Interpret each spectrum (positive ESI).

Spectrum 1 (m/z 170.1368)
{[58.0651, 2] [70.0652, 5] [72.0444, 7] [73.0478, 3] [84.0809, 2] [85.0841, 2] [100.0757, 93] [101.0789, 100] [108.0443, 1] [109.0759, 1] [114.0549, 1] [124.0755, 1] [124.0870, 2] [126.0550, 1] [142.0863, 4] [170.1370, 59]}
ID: Composition C9H17N2O+; not identified further. What was isolated is the M+1 isotope of that ion. Energy setting: 30.

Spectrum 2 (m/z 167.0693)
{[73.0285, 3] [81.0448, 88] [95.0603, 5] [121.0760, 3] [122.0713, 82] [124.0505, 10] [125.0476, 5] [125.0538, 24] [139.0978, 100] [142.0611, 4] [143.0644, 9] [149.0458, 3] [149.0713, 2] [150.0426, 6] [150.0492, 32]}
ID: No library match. Formula: undetermined. By mass alone: 124.0505 C5H6N3O+, 122.0713 C6H8N3+, 95.0603 C5H7N2+. Energy setting: 30.

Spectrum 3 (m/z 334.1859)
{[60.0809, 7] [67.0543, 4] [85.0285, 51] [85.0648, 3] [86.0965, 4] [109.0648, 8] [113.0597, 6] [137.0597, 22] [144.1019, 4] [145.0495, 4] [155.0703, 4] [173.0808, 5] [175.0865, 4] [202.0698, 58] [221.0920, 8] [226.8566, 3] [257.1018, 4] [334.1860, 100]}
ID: Composition C15H28NO7+; not identified further. (p = 0.99). Energy setting: 30.
Peak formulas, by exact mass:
334.1860 C15H28NO7+ (precursor)
257.1018 C12H17O6+ (C3H11NO lost)
173.0808 C8H13O4+
155.0703 C8H11O3+
145.0495 C6H9O4+
144.1019 C7H14NO2+
137.0597 C8H9O2+
113.0597 C6H9O2+
109.0648 C7H9O+
86.0965 C5H12N+
85.0648 C5H9O+
85.0285 C4H5O2+
67.0543 C5H7+
60.0809 C3H10N+

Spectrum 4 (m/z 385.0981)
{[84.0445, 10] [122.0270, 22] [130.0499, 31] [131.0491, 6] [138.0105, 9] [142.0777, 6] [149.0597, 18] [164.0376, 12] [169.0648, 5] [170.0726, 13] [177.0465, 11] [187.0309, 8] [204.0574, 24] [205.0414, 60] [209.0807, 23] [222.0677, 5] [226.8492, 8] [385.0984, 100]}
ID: Tentative composition C17H22ClN2O4S+. (p = 0.73). Energy setting: 30.
Peak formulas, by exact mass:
385.0984 C17H22ClN2O4S+ (precursor)
222.0677 C12H13ClNO+
209.0807 C11H13O4+
205.0414 C12H10ClO+
204.0574 C12H11ClN+
177.0465 C11H10Cl+
170.0726 C9H13ClN+
164.0376 C5H10NO3S+
149.0597 C9H9O2+
142.0777 C11H10+•
138.0105 C7H5ClN+
131.0491 C9H7O+
130.0499 C5H8NO3+
122.0270 C3H8NO2S+
84.0445 C4H6NO+

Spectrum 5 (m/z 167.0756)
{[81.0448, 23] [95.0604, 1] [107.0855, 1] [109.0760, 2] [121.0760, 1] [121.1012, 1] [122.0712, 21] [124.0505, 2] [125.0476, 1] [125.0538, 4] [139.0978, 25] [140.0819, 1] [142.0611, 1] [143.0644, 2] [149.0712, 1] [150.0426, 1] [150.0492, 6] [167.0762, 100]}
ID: Composition C6H8N5O+; not identified further. What was isolated is the M+1 isotope of that ion. Energy setting: 30.

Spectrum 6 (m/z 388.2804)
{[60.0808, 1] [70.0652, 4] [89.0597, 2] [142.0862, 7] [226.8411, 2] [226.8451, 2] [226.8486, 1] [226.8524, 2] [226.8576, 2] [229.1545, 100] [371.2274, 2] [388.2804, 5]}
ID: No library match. Tentative formulas, best first: C19H38N3O5+ 0.71. If right, neutral C19H37N3O5, [M+H]+. If C19H38N3O5+: peaks explained: 229.1545 C11H21N2O3+, 142.0862 C7H12NO2+. Energy setting: 30.

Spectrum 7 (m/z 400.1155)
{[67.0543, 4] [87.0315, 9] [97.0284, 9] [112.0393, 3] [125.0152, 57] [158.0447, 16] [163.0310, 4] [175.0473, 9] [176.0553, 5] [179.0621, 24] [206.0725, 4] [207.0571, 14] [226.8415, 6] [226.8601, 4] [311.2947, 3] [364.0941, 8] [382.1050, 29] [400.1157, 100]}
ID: Tentative composition C18H23ClNO7+. (p = 0.66). Energy setting: 30.
Possible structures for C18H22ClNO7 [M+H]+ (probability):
O=C(NC1(c2ccccc2Cl)CCCCC1=O)C1OC(O)C(O)C(O)C1O (in silico), p=0.08
O=C(O)C1OC(NC2(c3ccccc3Cl)CCCCC2=O)C(O)C(O)C1O (in silico), p=0.03
something else, p=0.89
Peak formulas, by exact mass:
400.1157 C18H23ClNO7+ (precursor)
382.1050 C18H21ClNO6+ (H2O lost)
364.0941 C18H19ClNO5+ (2 H2O lost)
207.0571 C12H12ClO+
206.0725 C12H13ClN+
179.0621 C11H12Cl+
176.0553 C6H10NO5+
163.0310 C10H8Cl+
158.0447 C6H8NO4+
125.0152 C7H6Cl+
112.0393 C5H6NO2+
97.0284 C5H5O2+
67.0543 C5H7+

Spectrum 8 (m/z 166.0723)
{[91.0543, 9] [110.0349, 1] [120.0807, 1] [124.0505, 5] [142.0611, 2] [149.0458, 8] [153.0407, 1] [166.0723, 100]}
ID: Composition C6H8N5O+; not identified further. (p = 1.00). Energy setting: 30.
Peak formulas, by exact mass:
166.0723 C6H8N5O+ (precursor)
149.0458 C6H5N4O+ (NH3 lost)
124.0505 C5H6N3O+ (CH2N2 lost)
110.0349 C4H4N3O+ (C2H4N2 lost)

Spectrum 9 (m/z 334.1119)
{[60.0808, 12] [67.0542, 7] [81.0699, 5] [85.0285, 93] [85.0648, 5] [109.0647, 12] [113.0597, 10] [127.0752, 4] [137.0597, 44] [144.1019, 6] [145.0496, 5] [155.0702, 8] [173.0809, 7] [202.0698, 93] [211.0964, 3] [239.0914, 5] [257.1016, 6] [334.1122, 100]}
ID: Ion C12H17N5NaO5+, likely [M+Na]+ of C12H17N5O5; structure open. (p = 0.72). Energy setting: 30.
Possible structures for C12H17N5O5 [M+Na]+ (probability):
N2,N2-Dimethylguanosine, CN(C)c1nc2c(ncn2C2OC(CO)C(O)C2O)c(=O)[nH]1, p=0.22
something else, p=0.78
Peak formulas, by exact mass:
334.1122 C12H17N5NaO5+ (precursor)
257.1016 C11H14N4NaO2+ (CH3NO3 lost)
202.0698 C7H9N5NaO+
173.0809 C8H13O4+
155.0702 C8H11O3+
145.0496 C6H9O4+
144.1019 C7H14NO2+
137.0597 C8H9O2+
113.0597 C6H9O2+
109.0647 C7H9O+
85.0648 C5H9O+
85.0285 C4H5O2+
81.0699 C6H9+
67.0542 C5H7+
60.0808 C3H10N+

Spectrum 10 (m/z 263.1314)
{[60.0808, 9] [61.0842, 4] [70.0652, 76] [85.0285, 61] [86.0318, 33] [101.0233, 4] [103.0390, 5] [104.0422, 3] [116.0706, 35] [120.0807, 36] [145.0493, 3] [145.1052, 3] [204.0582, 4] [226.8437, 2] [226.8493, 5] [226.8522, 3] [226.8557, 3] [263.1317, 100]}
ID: Tentatively the lipid CAR 4:1;O2 (C11H19NO6, [M+H]+). What was isolated is the M+1 isotope of that ion. (p = 0.52). Energy setting: 30.

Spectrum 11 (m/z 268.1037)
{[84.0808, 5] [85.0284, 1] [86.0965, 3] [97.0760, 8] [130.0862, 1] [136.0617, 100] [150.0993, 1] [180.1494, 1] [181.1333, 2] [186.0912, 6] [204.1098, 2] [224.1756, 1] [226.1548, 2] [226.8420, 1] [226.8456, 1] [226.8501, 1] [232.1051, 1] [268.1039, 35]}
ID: [M+H]+ of C10H13N5O4, probably Adenosine, Nc1ncnc2c1ncn2C1OC(CO)C(O)C1O. Likely class: Purine nucleosides. (p = 0.71). Energy setting: 30.
Possible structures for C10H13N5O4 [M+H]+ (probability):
Adenosine, Nc1ncnc2c1ncn2C1OC(CO)C(O)C1O, p=0.71
something else, p=0.29
Peak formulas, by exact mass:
268.1039 C10H14N5O4+ (precursor)
136.0617 C5H6N5+ protonated adenine
97.0760 C5H9N2+
84.0808 C5H10N+

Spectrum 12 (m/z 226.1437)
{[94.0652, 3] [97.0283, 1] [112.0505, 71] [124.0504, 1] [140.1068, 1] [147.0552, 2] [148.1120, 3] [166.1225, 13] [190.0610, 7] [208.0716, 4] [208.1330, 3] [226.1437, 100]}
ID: Tentative composition C12H20NO3+. This spectrum alone may not be enough to confirm it. Energy setting: 30.

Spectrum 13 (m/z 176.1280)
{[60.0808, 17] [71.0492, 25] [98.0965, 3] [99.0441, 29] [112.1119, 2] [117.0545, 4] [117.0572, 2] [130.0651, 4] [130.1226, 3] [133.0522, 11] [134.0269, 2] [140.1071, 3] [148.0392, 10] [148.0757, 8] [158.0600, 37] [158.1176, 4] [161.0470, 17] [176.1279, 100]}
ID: Ion C8H18NO3+, likely [M+H]+ of C8H17NO3; structure open. Energy setting: 30.

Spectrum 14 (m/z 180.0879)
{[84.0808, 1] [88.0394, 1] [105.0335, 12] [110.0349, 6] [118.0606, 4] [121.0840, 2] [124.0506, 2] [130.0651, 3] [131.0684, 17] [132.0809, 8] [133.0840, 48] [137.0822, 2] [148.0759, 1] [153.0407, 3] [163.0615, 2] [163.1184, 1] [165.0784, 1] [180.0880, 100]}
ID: Composition C7H10N5O+; not identified further. This scan alone may not settle the call. Energy setting: 30.

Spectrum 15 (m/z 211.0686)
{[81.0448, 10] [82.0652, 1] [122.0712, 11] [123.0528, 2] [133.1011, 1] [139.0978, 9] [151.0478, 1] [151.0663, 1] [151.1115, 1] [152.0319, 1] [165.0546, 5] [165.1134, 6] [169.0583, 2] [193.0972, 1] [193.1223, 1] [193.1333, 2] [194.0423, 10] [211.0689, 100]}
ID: Composition C7H12N2NaO4+; not identified further. This ion alone may not settle the call. Energy setting: 30.
